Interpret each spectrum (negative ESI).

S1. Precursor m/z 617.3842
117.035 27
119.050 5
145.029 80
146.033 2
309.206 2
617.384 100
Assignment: Tentatively 3-O-E-p-coumaroyl alphitolic acid, C=C(C)C1CCC2(C(=O)O)CCC3(C)C(CCC4C5(C)CC(O)C(OC(=O)C=Cc6ccc(O)cc6)C(C)(C)C5CCC43C)C12 or a related isomer (C39H54O6, [M-H]-). Likely class: Prenol lipids. (p = 0.66). Energy setting: 27.5.
Possible structures for C39H54O6 [M-H]- (probability): 0.10 3-O-cis-Coumaroylmaslinic acid, CC1(C)CCC2(C(=O)O)CCC3(C)C(=CCC4C5(C)CC(O)C(OC(=O)C=Cc6ccc(O)cc6)C(C)(C)C5CCC43C)C2C1; 0.05 CC1CCC2(C(=O)O)CCC3(C)C(=CCC4C5(C)CC(O)C(OC(=O)C=Cc6ccc(O)cc6)C(C)(C)C5CCC43C)C2C1C; 0.05 3-O-E-p-coumaroyl alphitolic acid, C=C(C)C1CCC2(C(=O)O)CCC3(C)C(CCC4C5(C)CC(O)C(OC(=O)C=Cc6ccc(O)cc6)C(C)(C)C5CCC43C)C12; 0.04 CC1CC(C(=O)O)C2CCC3(C)C(=CCC4C5(C)CC(O)C(OC(=O)C=Cc6ccc(O)cc6)C(C)(C)C5CCC43C)C2C1C; 0.76 something else
Peak assignments: 117.035 = C8H5O-; 119.050 = C8H7O-; 145.029 = C9H5O2-; 617.384 = precursor

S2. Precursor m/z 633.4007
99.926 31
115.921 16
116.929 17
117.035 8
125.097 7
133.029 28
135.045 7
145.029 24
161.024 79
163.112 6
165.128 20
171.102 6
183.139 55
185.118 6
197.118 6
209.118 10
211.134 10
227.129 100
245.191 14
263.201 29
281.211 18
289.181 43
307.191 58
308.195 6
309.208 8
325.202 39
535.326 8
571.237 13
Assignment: Best ion formula, uncertain: C36H57O9-. (p = 0.80). Energy setting: 27.5.
Peak assignments: 117.035 = C8H5O-; 125.097 = C8H13O-; 133.029 = C8H5O2-; 135.045 = C8H7O2-; 145.029 = C9H5O2-; 161.024 = C9H5O3-; 163.112 = C11H15O-; 165.128 = C11H17O-; 171.102 = C9H15O3-; 183.139 = C11H19O2-; 185.118 = C10H17O3-; 209.118 = C12H17O3-; 211.134 = C12H19O3-; 227.129 = C12H19O4-; 245.191 = C17H25O-; 263.201 = C17H27O2-; 289.181 = C18H25O3-; 307.191 = C18H27O4-; 309.208 = C18H29O4-; 325.202 = C18H29O5-

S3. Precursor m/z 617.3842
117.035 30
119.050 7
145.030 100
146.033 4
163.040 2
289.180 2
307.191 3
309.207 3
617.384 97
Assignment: Tentatively 3-O-E-p-coumaroyl alphitolic acid, C=C(C)C1CCC2(C(=O)O)CCC3(C)C(CCC4C5(C)CC(O)C(OC(=O)C=Cc6ccc(O)cc6)C(C)(C)C5CCC43C)C12 or a related isomer (C39H54O6, [M-H]-). Likely class: Prenol lipids. (p = 0.66). Energy setting: 27.5.
Possible structures for C39H54O6 [M-H]- (probability): 0.10 3-O-cis-Coumaroylmaslinic acid, CC1(C)CCC2(C(=O)O)CCC3(C)C(=CCC4C5(C)CC(O)C(OC(=O)C=Cc6ccc(O)cc6)C(C)(C)C5CCC43C)C2C1; 0.05 CC1CCC2(C(=O)O)CCC3(C)C(=CCC4C5(C)CC(O)C(OC(=O)C=Cc6ccc(O)cc6)C(C)(C)C5CCC43C)C2C1C; 0.05 3-O-E-p-coumaroyl alphitolic acid, C=C(C)C1CCC2(C(=O)O)CCC3(C)C(CCC4C5(C)CC(O)C(OC(=O)C=Cc6ccc(O)cc6)C(C)(C)C5CCC43C)C12; 0.04 CC1CC(C(=O)O)C2CCC3(C)C(=CCC4C5(C)CC(O)C(OC(=O)C=Cc6ccc(O)cc6)C(C)(C)C5CCC43C)C2C1C; 0.76 something else
Peak assignments: 117.035 = C8H5O-; 119.050 = C8H7O-; 145.030 = C9H5O2-; 617.384 = precursor

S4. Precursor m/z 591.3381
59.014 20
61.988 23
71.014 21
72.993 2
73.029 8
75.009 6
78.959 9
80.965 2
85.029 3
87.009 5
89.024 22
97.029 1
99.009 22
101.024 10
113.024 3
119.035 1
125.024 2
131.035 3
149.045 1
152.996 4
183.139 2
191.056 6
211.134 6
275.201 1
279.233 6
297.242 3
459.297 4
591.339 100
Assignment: The ion is C29H51O12-. (p = 1.00). Energy setting: 27.5.
Peak assignments: 59.014 = C2H3O2-; 71.014 = C3H3O2-; 72.993 = C2HO3-; 73.029 = C3H5O2-; 75.009 = C2H3O3-; 85.029 = C4H5O2-; 87.009 = C3H3O3-; 89.024 = C3H5O3-; 97.029 = C5H5O2-; 99.009 = C4H3O3-; 101.024 = C4H5O3-; 113.024 = C5H5O3-; 119.035 = C4H7O4-; 125.024 = C6H5O3-; 131.035 = C5H7O4-; 149.045 = C5H9O5-; 183.139 = C11H19O2-; 191.056 = C7H11O6-; 211.134 = C12H19O3-; 279.233 = C18H31O2-; 459.297 = C24H43O8-; 591.339 = precursor

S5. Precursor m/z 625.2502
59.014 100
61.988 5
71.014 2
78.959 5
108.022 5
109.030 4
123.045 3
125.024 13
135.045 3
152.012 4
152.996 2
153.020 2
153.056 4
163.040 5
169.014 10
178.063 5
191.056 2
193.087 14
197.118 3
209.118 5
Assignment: Best ion formula, uncertain: C30H41O14-. (p = 0.68). Energy setting: 27.5.
Peak assignments: 59.014 = C2H3O2-; 125.024 = C6H5O3-; 163.040 = C9H7O3-; 169.014 = C7H5O5-; 193.087 = C11H13O3-; 209.118 = C12H17O3-

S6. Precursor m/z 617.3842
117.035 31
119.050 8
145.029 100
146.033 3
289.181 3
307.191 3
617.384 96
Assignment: Tentatively 3-O-E-p-coumaroyl alphitolic acid, C=C(C)C1CCC2(C(=O)O)CCC3(C)C(CCC4C5(C)CC(O)C(OC(=O)C=Cc6ccc(O)cc6)C(C)(C)C5CCC43C)C12 or a related isomer (C39H54O6, [M-H]-). Likely class: Prenol lipids. (p = 0.66). Energy setting: 27.5.
Possible structures for C39H54O6 [M-H]- (probability): 0.10 3-O-cis-Coumaroylmaslinic acid, CC1(C)CCC2(C(=O)O)CCC3(C)C(=CCC4C5(C)CC(O)C(OC(=O)C=Cc6ccc(O)cc6)C(C)(C)C5CCC43C)C2C1; 0.05 CC1CCC2(C(=O)O)CCC3(C)C(=CCC4C5(C)CC(O)C(OC(=O)C=Cc6ccc(O)cc6)C(C)(C)C5CCC43C)C2C1C; 0.05 3-O-E-p-coumaroyl alphitolic acid, C=C(C)C1CCC2(C(=O)O)CCC3(C)C(CCC4C5(C)CC(O)C(OC(=O)C=Cc6ccc(O)cc6)C(C)(C)C5CCC43C)C12; 0.04 CC1CC(C(=O)O)C2CCC3(C)C(=CCC4C5(C)CC(O)C(OC(=O)C=Cc6ccc(O)cc6)C(C)(C)C5CCC43C)C2C1C; 0.76 something else
Peak assignments: 117.035 = C8H5O-; 119.050 = C8H7O-; 145.029 = C9H5O2-; 617.384 = precursor

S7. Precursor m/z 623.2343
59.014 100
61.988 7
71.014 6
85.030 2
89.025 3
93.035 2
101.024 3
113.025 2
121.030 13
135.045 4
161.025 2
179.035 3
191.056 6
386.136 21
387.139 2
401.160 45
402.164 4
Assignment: Likely formula C28H36O12 ([M+CH3COO]-, ion C30H39O14-). (p = 0.77). Energy setting: 27.5.
Peak assignments: 59.014 = C2H3O2-; 71.014 = C3H3O2-; 121.030 = C7H5O2-; 191.056 = C7H11O6-; 386.136 = C21H22O7-•; 401.160 = C22H25O7-

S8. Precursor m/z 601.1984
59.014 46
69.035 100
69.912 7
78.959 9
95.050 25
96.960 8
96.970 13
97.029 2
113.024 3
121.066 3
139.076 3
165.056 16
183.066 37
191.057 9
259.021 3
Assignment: By mass alone: 95.050 C6H7O-, 69.035 C4H5O-, 59.014 C2H3O2-. No formula scored well. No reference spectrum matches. Energy setting: 27.5.

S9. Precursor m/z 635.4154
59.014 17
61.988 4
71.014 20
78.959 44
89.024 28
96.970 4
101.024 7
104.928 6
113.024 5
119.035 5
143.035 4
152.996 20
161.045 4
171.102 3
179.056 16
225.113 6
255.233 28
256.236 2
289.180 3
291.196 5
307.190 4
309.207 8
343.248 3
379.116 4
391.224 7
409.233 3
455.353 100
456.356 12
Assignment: Best ion formula, uncertain: C36H59O9-. (p = 0.83). Energy setting: 27.5.
Peak assignments: 59.014 = C2H3O2-; 71.014 = C3H3O2-; 89.024 = C3H5O3-; 101.024 = C4H5O3-; 113.024 = C5H5O3-; 119.035 = C4H7O4-; 161.045 = C6H9O5-; 179.056 = C6H11O6-; 225.113 = C12H17O4-; 255.233 = C16H31O2-; 309.207 = C18H29O4-; 455.353 = C30H47O3-

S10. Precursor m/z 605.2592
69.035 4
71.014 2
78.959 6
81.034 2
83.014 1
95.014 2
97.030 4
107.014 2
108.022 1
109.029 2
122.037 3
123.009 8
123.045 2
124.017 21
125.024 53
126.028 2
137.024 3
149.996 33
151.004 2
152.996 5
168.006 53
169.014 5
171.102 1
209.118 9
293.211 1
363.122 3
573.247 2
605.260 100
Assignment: By mass alone: 125.024 C6H5O3-, 97.030 C5H5O2-, 69.035 C4H5O-. No formula scored well. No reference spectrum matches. Energy setting: 27.5.

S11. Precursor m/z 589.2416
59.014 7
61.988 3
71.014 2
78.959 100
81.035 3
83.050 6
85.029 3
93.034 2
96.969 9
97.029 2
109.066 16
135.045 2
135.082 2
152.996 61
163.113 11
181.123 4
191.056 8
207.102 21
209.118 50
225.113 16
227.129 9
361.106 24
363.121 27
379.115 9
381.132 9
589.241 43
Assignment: By mass alone: 163.113 C11H15O-, 109.066 C7H9O-, 83.050 C5H7O-, 59.014 C2H3O2-. No formula scored well. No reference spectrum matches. Energy setting: 27.5.

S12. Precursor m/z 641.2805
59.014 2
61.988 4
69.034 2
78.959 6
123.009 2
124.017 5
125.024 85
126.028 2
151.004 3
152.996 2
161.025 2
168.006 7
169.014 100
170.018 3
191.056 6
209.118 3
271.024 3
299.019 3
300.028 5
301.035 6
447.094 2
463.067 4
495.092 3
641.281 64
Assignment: Best ion formula, uncertain: C31H45O14-. (p = 0.59). Energy setting: 27.5.
Peak assignments: 125.024 = C6H5O3-; 169.014 = C7H5O5-; 191.056 = C7H11O6-; 301.035 = C15H9O7-; 641.281 = precursor

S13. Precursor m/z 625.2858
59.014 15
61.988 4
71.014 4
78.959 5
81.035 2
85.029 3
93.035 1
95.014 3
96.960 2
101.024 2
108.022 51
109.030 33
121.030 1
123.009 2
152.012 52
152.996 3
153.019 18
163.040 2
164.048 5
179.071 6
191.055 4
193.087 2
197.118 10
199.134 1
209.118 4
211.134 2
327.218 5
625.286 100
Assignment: Likely formula C31H46O13 ([M-H]-, ion C31H45O13-). (p = 0.76). Energy setting: 27.5.
Peak assignments: 59.014 = C2H3O2-; 71.014 = C3H3O2-; 81.035 = C5H5O-; 85.029 = C4H5O2-; 95.014 = C5H3O2-; 108.022 = C6H4O2-•; 109.030 = C6H5O2-; 152.012 = C7H4O4-•; 153.019 = C7H5O4-; 164.048 = C9H8O3-•; 179.071 = C10H11O3-; 197.118 = C11H17O3-; 209.118 = C12H17O3-; 211.134 = C12H19O3-; 327.218 = C18H31O5-; 625.286 = precursor

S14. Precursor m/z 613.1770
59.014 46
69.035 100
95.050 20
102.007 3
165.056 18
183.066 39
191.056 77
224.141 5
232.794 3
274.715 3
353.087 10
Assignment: Best ion formula, uncertain: C27H33O16-. (p = 0.74). Energy setting: 27.5.
Peak assignments: 59.014 = C2H3O2-; 69.035 = C4H5O-; 95.050 = C6H7O-; 165.056 = C9H9O3-; 183.066 = C9H11O4-; 191.056 = C7H11O6-

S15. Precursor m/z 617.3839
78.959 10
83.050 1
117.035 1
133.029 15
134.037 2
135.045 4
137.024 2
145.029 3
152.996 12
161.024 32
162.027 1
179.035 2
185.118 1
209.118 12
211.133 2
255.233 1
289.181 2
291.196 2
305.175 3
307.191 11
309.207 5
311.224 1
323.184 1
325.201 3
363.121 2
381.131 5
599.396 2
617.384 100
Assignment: Likely 3beta-O-cis-caffeoylbetulinic acid, C=C(C)C1CCC2(C(=O)O)CCC3(C)C(CCC4C5(C)CCC(OC(=O)C=Cc6ccc(O)c(O)c6)C(C)(C)C5CCC43C)C12 or a close isomer (C39H54O6, [M-H]-). (p = 0.79). Energy setting: 27.5.
Possible structures for C39H54O6 [M-H]- (probability): 0.16 3beta-O-cis-caffeoylbetulinic acid, C=C(C)C1CCC2(C(=O)O)CCC3(C)C(CCC4C5(C)CCC(OC(=O)C=Cc6ccc(O)c(O)c6)C(C)(C)C5CCC43C)C12; 0.14 3-O-Caffeoyloleanolic acid, CC1(C)CCC2(C(=O)O)CCC3(C)C(=CCC4C5(C)CCC(OC(=O)C=Cc6ccc(O)c(O)c6)C(C)(C)C5CCC43C)C2C1; 0.07 C=C(C)C1CCC2(C)CCC3(C)C(CCC4(O)C5(C)CCC(OC(=O)C=Cc6ccc(O)c(O)c6)C(C)(C)C5CC(=O)C34C)C12; 0.63 something else
Peak assignments: 117.035 = C8H5O-; 133.029 = C8H5O2-; 135.045 = C8H7O2-; 137.024 = C7H5O3-; 145.029 = C9H5O2-; 161.024 = C9H5O3-; 179.035 = C9H7O4-; 209.118 = C12H17O3-; 255.233 = C16H31O2-; 289.181 = C18H25O3-; 291.196 = C18H27O3-; 307.191 = C18H27O4-; 309.207 = C18H29O4-; 617.384 = precursor

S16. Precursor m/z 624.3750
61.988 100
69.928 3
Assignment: Best ion formula, uncertain: C33H54NO10-. (p = 0.54). Energy setting: 27.5.

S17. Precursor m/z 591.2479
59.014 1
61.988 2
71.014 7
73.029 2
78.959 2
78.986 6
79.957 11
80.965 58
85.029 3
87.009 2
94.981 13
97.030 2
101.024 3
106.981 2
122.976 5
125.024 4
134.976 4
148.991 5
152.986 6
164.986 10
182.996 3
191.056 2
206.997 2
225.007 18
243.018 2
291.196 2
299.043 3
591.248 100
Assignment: Likely formula C27H44O12S ([M-H]-, ion C27H43O12S-). (p = 0.77). Energy setting: 27.5.
Peak assignments: 71.014 = C3H3O2-; 78.986 = CH3O2S-; 80.965 = HO3S-; 85.029 = C4H5O2-; 94.981 = CH3O3S-; 101.024 = C4H5O3-; 106.981 = C2H3O3S-; 122.976 = C2H3O4S-; 125.024 = C6H5O3-; 134.976 = C3H3O4S-; 148.991 = C4H5O4S-; 152.986 = C3H5O5S-; 164.986 = C4H5O5S-; 182.996 = C4H7O6S-; 191.056 = C7H11O6-; 225.007 = C6H9O7S-; 591.248 = precursor

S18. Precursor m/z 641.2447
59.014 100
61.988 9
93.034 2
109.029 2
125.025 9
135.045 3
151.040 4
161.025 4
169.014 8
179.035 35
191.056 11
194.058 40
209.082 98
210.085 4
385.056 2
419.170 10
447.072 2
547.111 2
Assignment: Likely formula C28H38O13 ([M+CH3COO]-, ion C30H41O15-). (p = 0.85). Energy setting: 27.5.
Possible structures for C28H38O13 [M+CH3COO]- (probability): 0.22 COc1cc(C=CCO)cc(OC)c1OC(C)C(O)c1cc(OC)c(OC2OC(CO)C(O)C(O)C2O)c(OC)c1; 0.09 COc1cc(C=CCO)cc(OC)c1OC(CO)Cc1cc(OC)c(OC2OC(CO)C(O)C(O)C2O)c(OC)c1 (in silico); 0.69 something else
Peak assignments: 59.014 = C2H3O2-; 125.025 = C6H5O3-; 151.040 = C8H7O3-; 161.025 = C9H5O3-; 169.014 = C7H5O5-; 179.035 = C9H7O4-; 191.056 = C7H11O6-; 194.058 = C10H10O4-•; 209.082 = C11H13O4-

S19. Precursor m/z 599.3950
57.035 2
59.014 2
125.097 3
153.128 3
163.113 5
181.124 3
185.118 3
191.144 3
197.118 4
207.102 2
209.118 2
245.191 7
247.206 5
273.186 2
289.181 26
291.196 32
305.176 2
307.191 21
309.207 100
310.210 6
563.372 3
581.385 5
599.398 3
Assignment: Best ion formula, uncertain: C36H55O7-. (p = 0.81). Energy setting: 27.5.
Peak assignments: 163.113 = C11H15O-; 245.191 = C17H25O-; 289.181 = C18H25O3-; 291.196 = C18H27O3-; 307.191 = C18H27O4-; 309.207 = C18H29O4-; 581.385 = C36H53O6- loss of H2O; 599.398 = precursor

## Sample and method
Study organism: Nyssa sinensis
MS platform: Q Exactive
Project: Reference metabolome of Nyssa sinensis, several tissues, redundant spectra removed
